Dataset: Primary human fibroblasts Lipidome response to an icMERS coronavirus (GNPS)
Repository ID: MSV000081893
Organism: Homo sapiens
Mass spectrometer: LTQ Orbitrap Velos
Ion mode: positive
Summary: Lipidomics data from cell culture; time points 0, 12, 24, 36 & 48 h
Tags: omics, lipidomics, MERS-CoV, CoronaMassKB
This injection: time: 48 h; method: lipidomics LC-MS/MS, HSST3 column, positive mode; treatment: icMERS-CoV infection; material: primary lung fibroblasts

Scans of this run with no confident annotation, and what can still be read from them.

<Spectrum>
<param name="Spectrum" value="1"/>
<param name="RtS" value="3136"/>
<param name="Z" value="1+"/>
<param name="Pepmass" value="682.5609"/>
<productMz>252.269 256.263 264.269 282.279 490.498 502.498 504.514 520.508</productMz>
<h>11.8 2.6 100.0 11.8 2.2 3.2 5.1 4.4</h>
<annotation>"C17H34N+" "" "C18H34N+" "C18H36NO+" "" "" "C34H66NO+" "C34H66NO2+"</annotation>
</Spectrum>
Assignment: A weak lead: HexCer 34:1;O2, C40H77NO8, [M+H-H2O]+. Confidence 0.50.

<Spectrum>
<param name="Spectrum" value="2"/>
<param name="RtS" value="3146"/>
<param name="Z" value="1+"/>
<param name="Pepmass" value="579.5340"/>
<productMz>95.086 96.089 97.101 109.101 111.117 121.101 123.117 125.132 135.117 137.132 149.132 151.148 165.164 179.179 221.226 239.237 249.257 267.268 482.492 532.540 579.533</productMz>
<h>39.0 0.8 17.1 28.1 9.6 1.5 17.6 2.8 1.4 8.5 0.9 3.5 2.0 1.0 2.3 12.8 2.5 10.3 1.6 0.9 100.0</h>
<annotation>"C7H11+" "" "C7H13+" "C8H13+" "C8H15+" "" "C9H15+" "C9H17+" "" "C10H17+" "" "C11H19+" "C12H21+" "" "C16H29+" "C16H31O+" "C18H33+" "C18H35O+" "" "" "C37H71O4+ (precursor)"</annotation>
</Spectrum>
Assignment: Ion formula probably C37H71O4+.

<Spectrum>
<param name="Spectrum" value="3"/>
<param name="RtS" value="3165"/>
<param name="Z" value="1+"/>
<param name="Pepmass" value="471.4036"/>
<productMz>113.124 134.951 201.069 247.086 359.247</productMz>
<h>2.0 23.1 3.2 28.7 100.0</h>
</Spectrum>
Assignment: Ion formula probably C28H55O5+. This scan alone may not settle the call. Much of the strong signal is not assigned to this ion.

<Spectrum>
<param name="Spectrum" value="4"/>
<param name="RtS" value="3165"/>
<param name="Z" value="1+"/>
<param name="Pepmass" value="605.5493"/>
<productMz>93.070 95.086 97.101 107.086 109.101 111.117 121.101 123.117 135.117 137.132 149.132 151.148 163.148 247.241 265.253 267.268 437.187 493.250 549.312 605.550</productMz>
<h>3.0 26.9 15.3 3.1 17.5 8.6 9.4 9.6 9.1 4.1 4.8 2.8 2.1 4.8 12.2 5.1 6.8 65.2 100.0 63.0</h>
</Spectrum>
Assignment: Ion formula probably C39H73O4+. Much of the strong signal is not assigned to this ion.

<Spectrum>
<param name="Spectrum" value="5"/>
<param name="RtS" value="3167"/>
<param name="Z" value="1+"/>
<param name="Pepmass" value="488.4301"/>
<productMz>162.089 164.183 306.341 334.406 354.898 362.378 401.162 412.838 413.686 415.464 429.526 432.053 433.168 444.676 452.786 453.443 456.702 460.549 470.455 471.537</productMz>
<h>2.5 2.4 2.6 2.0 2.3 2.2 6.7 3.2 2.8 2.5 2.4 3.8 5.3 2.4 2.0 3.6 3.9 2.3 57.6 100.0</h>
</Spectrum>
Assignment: Ion formula probably C28H58NO5+. This scan alone may not settle the call. Much of the strong signal is not assigned to this ion.

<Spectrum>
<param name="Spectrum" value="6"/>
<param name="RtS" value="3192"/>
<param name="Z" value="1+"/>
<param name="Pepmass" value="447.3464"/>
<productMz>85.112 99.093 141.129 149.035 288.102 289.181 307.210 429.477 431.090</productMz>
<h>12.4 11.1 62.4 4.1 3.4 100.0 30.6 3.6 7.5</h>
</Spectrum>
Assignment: Ion formula probably C28H47O4+.

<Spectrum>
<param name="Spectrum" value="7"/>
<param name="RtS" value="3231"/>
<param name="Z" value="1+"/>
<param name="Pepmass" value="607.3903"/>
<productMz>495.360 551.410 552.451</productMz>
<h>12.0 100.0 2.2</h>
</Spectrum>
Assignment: Ion formula probably C38H56O4P+. This scan alone may not settle the call.

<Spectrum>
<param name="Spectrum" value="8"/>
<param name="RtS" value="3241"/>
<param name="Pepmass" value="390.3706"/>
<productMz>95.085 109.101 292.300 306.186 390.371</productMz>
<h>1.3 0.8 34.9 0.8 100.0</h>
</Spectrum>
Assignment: Tentative formulas, best first: C26H48NO+ (score 0.22, explains 72%).

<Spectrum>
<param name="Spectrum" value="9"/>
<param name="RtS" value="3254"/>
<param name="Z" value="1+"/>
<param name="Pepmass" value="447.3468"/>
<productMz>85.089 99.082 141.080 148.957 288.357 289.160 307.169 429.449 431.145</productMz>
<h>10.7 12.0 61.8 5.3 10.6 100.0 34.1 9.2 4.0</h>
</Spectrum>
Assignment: Ion formula probably C28H47O4+. This scan alone may not settle the call. Much of the strong signal is not assigned to this ion.

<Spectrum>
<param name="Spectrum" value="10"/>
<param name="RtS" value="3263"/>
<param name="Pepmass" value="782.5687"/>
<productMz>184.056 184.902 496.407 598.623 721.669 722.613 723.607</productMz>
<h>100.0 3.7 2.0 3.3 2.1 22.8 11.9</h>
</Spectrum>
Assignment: Ion formula probably C44H81NO8P+. This scan alone may not settle the call. Much of the strong signal is not assigned to this ion.

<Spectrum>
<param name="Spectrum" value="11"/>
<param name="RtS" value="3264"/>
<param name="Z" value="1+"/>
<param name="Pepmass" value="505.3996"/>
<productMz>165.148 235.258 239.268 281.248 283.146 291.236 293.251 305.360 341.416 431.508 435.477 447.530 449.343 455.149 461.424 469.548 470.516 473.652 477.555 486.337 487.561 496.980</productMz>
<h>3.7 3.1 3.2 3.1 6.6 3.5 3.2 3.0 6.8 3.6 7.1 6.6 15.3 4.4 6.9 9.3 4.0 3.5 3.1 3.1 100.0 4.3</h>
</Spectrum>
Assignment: Ion formula probably C30H53N2O4+. This scan alone may not settle the call.

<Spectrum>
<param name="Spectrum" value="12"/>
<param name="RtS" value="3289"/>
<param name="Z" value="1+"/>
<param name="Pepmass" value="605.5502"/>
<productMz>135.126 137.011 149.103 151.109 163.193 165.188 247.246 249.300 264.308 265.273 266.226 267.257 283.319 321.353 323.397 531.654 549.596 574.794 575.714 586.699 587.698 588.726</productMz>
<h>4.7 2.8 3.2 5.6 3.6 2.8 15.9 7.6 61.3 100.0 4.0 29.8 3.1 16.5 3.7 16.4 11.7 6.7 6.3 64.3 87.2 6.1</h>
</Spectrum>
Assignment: Ion formula probably C39H73O4+.

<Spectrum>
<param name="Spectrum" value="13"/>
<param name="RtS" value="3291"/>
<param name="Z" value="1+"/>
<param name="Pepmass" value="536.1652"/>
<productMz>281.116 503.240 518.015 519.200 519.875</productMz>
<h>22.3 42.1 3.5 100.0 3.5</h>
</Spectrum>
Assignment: Reads as siloxane background ion. This scan alone may not settle the call. Confidence 0.93.

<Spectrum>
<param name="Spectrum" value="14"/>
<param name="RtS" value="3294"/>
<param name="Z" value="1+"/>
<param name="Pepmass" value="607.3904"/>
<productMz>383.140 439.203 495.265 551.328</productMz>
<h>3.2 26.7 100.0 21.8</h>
<annotation>"" "C26H32O4P+" "C30H40O4P+" "C34H48O4P+ (loss of C4H8)"</annotation>
</Spectrum>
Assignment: C38H56O4P+; most likely C38H55O4P as [M+H]+. No structure assigned. Likely class: Organic phosphoric acids and derivatives. Confidence 0.88.
Structure candidates for C38H55O4P [M+H]+, most likely first: CC(C)(C)c1ccc(OP(=O)(Oc2ccc(C(C)(C)C)cc2C(C)(C)C)Oc2ccc(C(C)(C)C)cc2C(C)(C)C)cc1 (in silico) (16%); (2-tert-butylphenyl) bis(2,4-ditert-butylphenyl) phosphate, CC(C)(C)c1ccc(OP(=O)(Oc2ccccc2C(C)(C)C)Oc2ccc(C(C)(C)C)cc2C(C)(C)C)c(C(C)(C)C)c1 (4%); not listed (80%)

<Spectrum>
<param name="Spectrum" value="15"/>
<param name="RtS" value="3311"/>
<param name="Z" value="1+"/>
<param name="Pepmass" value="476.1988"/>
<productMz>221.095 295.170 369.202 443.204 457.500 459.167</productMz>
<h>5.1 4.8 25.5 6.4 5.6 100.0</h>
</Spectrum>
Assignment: Reads as siloxane background ion. This scan alone may not settle the call. Confidence 0.93.
